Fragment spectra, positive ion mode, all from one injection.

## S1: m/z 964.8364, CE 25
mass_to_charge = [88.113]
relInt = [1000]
annotation = ["C5H14N+"]
Ion formula probably C62H110NO6+. A better scan would help confirm this. RT 16.1 min.

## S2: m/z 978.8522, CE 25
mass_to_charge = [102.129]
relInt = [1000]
Ion formula probably C63H112NO6+. RT 16.1 min.

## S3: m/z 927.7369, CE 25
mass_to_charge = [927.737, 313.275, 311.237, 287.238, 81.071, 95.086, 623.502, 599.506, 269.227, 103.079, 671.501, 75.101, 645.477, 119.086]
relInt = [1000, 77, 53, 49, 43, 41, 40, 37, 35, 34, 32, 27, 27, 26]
Ion formula probably C59H98NaO6+. RT 16.1 min.

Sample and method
Mass spectrometer: Thermo Q Exactive Plus Orbitrap
Run type: pooled QC
Method: positive mode, reversed phase C18
Run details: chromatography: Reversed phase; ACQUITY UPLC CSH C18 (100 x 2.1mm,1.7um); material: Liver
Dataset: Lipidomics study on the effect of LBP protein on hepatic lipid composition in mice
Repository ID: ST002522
